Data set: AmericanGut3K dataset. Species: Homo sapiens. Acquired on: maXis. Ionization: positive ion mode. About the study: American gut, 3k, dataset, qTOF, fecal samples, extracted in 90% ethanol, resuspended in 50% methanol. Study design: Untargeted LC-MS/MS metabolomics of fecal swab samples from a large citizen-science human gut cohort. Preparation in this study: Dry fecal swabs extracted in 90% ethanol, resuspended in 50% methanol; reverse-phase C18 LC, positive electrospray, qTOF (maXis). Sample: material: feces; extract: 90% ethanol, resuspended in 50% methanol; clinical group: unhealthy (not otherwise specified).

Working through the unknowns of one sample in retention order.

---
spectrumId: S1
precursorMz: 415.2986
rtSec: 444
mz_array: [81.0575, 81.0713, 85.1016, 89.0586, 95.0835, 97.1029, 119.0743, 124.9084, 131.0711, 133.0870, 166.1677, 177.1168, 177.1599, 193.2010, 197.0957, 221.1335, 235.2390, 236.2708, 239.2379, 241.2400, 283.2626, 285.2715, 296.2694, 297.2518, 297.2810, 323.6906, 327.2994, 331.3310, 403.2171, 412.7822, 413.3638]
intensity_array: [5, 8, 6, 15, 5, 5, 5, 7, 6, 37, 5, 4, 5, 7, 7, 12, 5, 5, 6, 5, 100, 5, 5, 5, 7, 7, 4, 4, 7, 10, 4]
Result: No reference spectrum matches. No confident formula. By mass alone: 89.0586 C4H9O2+, 85.1016 C6H13+.

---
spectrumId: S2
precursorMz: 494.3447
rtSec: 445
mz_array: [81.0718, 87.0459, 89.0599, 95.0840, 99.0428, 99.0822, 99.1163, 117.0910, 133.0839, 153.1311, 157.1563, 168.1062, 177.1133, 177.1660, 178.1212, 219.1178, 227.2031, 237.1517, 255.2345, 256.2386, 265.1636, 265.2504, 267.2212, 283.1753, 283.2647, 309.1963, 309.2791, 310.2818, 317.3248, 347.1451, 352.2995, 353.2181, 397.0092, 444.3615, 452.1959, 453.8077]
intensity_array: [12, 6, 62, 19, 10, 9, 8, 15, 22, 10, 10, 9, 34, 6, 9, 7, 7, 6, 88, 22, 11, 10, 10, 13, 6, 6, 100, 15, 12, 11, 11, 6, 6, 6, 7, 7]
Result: Best ion formula, uncertain: C26H49NNaO6+. Estimated probability 0.59.
Peak assignments: 99.1163 C7H15+ | 117.0910 C6H13O2+ | 178.1212 C11H16NO+ | 219.1178 C17H15+ | 265.1636 C12H25O6+ | 309.2791 C20H37O2+ | 352.2995 C25H38N+

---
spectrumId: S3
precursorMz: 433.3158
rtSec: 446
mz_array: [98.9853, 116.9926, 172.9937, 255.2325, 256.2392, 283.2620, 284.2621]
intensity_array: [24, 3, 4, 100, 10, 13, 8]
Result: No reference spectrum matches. Candidate ion formulas, none certain: C23H45O7+ 0.20.

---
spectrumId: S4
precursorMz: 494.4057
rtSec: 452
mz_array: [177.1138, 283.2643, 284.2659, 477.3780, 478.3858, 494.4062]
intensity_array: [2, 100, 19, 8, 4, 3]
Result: Ion formula C26H56NO7+; adduct and structure open. Some main peaks are unassigned, so the spectrum may be mixed.

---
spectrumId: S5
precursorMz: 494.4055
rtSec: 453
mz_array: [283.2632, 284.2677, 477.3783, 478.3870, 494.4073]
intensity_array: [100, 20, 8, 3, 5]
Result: Ion formula C26H56NO7+; adduct and structure open. Some main peaks are unassigned, so the spectrum may be mixed.

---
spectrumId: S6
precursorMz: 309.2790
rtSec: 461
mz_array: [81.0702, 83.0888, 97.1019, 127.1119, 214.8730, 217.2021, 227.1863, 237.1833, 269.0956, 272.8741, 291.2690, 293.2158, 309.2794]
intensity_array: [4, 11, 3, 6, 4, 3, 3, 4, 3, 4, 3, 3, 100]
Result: Likely formula C20H36O2 ([M+H]+, ion C20H37O2+).

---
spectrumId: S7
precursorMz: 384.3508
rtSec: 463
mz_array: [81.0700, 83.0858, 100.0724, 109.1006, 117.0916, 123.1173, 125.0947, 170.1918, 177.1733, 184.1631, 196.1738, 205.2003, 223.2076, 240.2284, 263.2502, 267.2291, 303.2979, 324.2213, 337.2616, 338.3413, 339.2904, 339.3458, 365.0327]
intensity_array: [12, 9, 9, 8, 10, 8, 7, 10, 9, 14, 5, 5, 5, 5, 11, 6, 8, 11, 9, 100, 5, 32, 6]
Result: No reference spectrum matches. No confident formula. By mass alone: 123.1173 C9H15+, 117.0916 C6H13O2+, 109.1006 C8H13+, 83.0858 C6H11+, 81.0700 C6H9+.

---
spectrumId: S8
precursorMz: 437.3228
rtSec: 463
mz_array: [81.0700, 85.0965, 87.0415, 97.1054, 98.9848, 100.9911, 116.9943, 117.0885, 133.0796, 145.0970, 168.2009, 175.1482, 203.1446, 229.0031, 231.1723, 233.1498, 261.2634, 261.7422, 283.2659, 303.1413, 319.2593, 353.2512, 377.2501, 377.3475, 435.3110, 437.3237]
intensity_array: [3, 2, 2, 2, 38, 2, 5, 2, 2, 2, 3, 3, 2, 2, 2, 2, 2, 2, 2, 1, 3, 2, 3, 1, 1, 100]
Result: Best ion formula, uncertain: C24H46NaO5+. This ion alone may not settle the call. Estimated probability 0.67.
Peak assignments: 81.0700 C6H9+ | 175.1482 C13H19+ | 231.1723 C14H24NaO+ | 233.1498 C13H22NaO2+ | 319.2593 C19H36NaO2+ | 437.3237 C24H46NaO5+ precursor

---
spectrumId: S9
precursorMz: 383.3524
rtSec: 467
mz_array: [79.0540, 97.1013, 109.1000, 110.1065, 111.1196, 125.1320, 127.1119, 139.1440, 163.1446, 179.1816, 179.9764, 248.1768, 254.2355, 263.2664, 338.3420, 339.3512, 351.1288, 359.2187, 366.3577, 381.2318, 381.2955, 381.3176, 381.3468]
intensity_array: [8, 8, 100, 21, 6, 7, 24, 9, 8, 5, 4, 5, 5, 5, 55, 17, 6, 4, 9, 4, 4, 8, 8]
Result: Ion formula C24H47O3+; adduct and structure open. A better scan would help confirm this. Estimated probability 0.96.
Peak assignments: 79.0540 C6H7+ | 97.1013 C7H13+ | 109.1000 C8H13+ | 125.1320 C9H17+ | 127.1119 C8H15O+

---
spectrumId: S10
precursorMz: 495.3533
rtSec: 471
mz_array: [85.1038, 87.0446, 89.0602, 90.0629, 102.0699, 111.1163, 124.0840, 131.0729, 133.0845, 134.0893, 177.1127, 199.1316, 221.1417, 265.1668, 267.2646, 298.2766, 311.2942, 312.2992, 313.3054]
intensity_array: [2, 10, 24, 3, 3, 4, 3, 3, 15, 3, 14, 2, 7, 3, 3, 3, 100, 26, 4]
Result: Best ion formula, uncertain: C24H52N2O6P+. A better scan would help confirm this. Estimated probability 0.70.
Peak assignments: 87.0446 C4H7O2+ | 311.2942 C20H39O2+

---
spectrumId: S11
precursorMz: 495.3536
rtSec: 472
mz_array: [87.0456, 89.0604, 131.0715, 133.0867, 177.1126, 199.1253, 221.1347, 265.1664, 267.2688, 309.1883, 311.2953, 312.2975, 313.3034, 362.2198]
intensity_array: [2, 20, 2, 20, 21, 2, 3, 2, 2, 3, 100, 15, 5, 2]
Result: Best ion formula, uncertain: C24H52N2O6P+. A better scan would help confirm this. Estimated probability 0.70.
Peak assignments: 311.2953 C20H39O2+

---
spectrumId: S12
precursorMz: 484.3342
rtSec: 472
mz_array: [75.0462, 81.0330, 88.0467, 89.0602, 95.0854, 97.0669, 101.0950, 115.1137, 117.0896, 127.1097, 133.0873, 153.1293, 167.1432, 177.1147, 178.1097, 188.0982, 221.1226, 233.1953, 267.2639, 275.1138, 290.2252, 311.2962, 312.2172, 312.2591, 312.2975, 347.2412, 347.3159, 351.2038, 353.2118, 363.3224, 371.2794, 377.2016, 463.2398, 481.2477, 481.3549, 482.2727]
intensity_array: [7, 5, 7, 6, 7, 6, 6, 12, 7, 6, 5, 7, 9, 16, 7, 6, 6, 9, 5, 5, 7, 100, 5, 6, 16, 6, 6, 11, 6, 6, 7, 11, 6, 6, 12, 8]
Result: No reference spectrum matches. No confident formula. By mass alone: 167.1432 C11H19O+, 95.0854 C7H11+, 89.0602 C4H9O2+.

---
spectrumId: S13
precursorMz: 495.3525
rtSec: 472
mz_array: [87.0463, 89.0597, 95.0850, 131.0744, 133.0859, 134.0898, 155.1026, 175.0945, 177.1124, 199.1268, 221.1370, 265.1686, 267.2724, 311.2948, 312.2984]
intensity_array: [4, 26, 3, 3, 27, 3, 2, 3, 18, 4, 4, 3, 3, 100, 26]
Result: Best ion formula, uncertain: C24H52N2O6P+. A better scan would help confirm this. Estimated probability 0.69.
Peak assignments: 311.2948 C20H39O2+

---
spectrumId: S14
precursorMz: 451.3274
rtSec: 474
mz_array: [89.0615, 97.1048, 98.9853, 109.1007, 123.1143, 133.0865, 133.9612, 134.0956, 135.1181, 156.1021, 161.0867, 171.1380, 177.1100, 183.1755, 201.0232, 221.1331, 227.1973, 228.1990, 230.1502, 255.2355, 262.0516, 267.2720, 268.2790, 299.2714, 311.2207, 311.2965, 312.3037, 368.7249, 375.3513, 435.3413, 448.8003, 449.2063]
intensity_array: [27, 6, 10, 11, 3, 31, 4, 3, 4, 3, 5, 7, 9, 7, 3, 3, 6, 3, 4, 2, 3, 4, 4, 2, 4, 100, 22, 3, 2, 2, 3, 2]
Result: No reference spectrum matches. No confident formula. By mass alone: 171.1380 C10H19O2+, 109.1007 C8H13+.

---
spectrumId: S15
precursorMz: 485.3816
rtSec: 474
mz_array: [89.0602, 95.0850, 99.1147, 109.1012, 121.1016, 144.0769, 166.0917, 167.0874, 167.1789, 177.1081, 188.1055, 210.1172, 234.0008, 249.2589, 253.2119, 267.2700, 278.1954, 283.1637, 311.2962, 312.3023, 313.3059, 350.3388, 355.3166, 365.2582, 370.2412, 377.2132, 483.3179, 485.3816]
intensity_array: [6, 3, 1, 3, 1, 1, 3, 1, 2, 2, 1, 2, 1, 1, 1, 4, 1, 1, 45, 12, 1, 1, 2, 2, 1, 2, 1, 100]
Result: Best ion formula, uncertain: C28H53O6+. A better scan would help confirm this.
